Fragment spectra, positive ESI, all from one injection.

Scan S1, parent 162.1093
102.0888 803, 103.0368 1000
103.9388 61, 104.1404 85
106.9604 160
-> Precursor loses C3H9N to 103.0368, C2H4O2 to 102.0888. Elutes at 0.7 min.

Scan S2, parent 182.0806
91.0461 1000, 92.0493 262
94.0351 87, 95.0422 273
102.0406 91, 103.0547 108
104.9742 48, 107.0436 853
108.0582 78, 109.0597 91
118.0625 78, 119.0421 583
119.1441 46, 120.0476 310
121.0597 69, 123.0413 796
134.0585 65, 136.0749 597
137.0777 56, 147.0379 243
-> Best ion formula, uncertain: C9H12NO3+. This scan alone may not settle the call. Some main peaks are unassigned, so the spectrum may be mixed. Elutes at 1.1 min.

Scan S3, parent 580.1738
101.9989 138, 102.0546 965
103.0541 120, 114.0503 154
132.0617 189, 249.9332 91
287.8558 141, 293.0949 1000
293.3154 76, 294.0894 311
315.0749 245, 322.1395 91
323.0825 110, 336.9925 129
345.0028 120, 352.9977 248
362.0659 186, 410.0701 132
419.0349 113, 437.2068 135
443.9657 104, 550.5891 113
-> By mass alone: 103.0541 C8H7+, 102.0546 C4H8NO2+. Elutes at 1.3 min.

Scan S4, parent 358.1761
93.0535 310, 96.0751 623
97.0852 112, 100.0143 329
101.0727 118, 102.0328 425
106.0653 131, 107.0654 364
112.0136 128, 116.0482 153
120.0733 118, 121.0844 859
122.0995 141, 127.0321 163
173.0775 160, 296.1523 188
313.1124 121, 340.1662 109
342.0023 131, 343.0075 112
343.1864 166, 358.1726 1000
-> Precursor loses H2O to 340.1662. By mass alone: 121.0844 C5H13O3+, 106.0653 C7H8N+, 93.0535 C3H9O3+. Elutes at 1.4 min.

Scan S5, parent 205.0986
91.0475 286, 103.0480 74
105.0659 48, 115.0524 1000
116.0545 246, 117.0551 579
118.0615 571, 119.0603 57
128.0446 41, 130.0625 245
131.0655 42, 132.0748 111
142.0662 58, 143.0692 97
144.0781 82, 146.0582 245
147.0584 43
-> Best ion formula, uncertain: C11H13N2O2+. This ion alone may not settle the call. Some main peaks are unassigned, so the spectrum may be mixed. Elutes at 2.1 min.

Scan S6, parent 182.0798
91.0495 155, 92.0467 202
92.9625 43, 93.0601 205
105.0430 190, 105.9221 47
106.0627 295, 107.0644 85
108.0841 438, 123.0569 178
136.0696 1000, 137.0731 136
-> Ion C9H12NO3+, likely [M+H]+ of C9H11NO3; structure open. Some main peaks are unassigned, so the spectrum may be mixed. Elutes at 2.1 min.

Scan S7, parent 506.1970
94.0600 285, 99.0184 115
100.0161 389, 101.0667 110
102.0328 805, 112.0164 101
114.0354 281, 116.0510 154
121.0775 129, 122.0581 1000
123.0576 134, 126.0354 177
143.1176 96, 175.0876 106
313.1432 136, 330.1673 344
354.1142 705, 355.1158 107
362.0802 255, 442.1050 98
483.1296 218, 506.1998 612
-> Precursor loses C6H8O6 to 330.1673. Elutes at 3.2 min.

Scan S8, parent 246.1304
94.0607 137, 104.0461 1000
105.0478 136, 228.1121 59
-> Tentative formulas, best first: C11H20NO5+ (score 0.09, explains 41%). Elutes at 3.3 min.

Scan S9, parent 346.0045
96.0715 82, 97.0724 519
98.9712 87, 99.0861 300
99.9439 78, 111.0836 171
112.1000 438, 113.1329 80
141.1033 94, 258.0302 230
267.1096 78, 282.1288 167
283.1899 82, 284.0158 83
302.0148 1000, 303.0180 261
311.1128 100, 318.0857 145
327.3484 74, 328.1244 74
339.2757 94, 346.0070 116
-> Precursor loses CO2 to 302.0148. By mass alone: 141.1033 C7H13N2O+, 113.1329 C8H17+. Elutes at 3.4 min.

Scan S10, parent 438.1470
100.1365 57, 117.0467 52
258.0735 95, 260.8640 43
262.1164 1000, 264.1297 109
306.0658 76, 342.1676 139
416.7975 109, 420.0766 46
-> Tentative formulas, best first: C23H24N3O4S+ (score 0.12, explains 67%). Precursor loses C6H8O6 to 262.1164. Elutes at 3.9 min.

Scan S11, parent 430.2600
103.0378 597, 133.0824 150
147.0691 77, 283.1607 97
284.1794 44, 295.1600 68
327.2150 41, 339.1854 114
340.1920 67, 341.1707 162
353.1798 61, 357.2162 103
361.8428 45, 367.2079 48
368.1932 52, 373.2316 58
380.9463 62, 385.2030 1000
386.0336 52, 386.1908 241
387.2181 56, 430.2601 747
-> Precursor loses C2H7N to 385.2030. By mass alone: 103.0378 C4H7O3+. Elutes at 4.1 min.

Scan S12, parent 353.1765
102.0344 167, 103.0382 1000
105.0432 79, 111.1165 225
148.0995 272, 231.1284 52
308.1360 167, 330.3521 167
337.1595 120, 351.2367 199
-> By mass alone: 111.1165 C8H15+, 103.0382 C4H7O3+. Elutes at 4.1 min.

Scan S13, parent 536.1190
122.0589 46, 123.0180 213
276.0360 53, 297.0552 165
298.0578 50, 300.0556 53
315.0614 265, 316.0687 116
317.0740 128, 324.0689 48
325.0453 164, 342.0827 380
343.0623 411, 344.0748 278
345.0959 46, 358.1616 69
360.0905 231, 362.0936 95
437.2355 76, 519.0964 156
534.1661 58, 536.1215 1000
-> Precursor loses NH3 to 519.0964, C6H8O6 to 360.0905. Elutes at 4.3 min.

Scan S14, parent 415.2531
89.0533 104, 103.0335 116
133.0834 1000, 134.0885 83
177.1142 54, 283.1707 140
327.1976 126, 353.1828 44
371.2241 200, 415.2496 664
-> The ion is C18H39O10+. Some main peaks are unassigned, so the spectrum may be mixed. Elutes at 4.5 min.

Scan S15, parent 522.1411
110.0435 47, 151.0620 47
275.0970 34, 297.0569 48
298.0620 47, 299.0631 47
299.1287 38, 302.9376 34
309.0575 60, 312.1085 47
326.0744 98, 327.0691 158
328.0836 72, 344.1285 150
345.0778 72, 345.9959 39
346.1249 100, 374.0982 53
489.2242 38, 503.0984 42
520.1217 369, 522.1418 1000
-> Tentative formulas, best first: C24H28NO10S+ (score 0.23, explains 89%). Elutes at 4.7 min.

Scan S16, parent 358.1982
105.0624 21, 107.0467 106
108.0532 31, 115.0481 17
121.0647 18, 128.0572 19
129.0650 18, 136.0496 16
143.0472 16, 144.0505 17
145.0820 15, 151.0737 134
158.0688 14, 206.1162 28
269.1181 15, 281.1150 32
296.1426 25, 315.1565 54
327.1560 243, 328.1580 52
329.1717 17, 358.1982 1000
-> Best ion formula, uncertain: C21H28NO4+. Confidence 0.87. Elutes at 5.6 min.
Annotated peaks: m/z 358.1982 C21H28NO4+ (precursor); m/z 329.1717 C20H25O4+ loss of CH3N; m/z 327.1560 C20H23O4+ loss of CH5N; m/z 315.1565 C19H23O4+ loss of C2H5N; m/z 281.1150 C18H17O3+ loss of C3H11NO; m/z 269.1181 C17H17O3+ loss of C4H11NO; m/z 206.1162 C12H16NO2+; m/z 151.0737 C9H11O2+; m/z 143.0472 C10H7O+; m/z 121.0647 C8H9O+

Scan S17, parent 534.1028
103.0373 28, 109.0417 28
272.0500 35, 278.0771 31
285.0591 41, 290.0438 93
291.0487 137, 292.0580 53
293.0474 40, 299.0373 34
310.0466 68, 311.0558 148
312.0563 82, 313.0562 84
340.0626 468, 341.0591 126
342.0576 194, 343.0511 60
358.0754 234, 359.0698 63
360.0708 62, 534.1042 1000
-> Tentative formulas, best first: C27H20NO11+ (score 0.11, explains 97%). Precursor loses C6H8O6 to 358.0754. By mass alone: 103.0373 C4H7O3+. Elutes at 5.7 min.

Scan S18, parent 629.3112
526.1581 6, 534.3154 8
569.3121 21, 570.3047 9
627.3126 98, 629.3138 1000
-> Best ion formula, uncertain: C26H54KO14+. This ion alone may not settle the call. Elutes at 5.7 min.

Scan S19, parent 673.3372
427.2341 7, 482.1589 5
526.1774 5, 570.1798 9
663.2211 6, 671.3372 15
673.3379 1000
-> The ion is C28H58KO15+. This ion alone may not settle the call. Elutes at 6.0 min.

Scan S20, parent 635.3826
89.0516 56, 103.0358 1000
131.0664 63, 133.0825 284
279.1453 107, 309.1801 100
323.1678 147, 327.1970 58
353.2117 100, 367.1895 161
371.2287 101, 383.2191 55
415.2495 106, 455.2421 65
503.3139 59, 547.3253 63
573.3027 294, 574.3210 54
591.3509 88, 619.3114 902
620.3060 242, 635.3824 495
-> Best ion formula, uncertain: C28H59O15+. This ion alone may not settle the call. Some main peaks are unassigned, so the spectrum may be mixed. Elutes at 6.1 min.

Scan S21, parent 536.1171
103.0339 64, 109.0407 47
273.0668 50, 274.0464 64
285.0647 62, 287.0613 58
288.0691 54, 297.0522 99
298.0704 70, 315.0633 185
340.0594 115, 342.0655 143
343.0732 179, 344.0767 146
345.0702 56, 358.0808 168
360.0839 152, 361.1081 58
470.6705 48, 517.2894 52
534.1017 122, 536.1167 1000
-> Tentative formulas, best first: C27H22NO11+ (score 0.15, explains 88%). Precursor loses C6H8O6 to 360.0839. Elutes at 6.1 min.

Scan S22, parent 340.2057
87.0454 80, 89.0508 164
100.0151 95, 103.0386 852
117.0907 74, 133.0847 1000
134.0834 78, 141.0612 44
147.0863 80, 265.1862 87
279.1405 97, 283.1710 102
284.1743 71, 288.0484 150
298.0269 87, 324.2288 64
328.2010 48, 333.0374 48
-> By mass alone: 103.0386 C4H7O3+, 87.0454 C4H7O2+. Elutes at 6.2 min.

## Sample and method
Organism or sample type: Homo sapiens
Instrument: micrOTOF-Q II
Extract: acetonitrile-methanol (1:1)
Material: blood
Clinical group: COVID-19 (SARS-CoV-2), hospitalized
Method: reverse phase C18, ESI positive, micrOTOF-Q II
Title: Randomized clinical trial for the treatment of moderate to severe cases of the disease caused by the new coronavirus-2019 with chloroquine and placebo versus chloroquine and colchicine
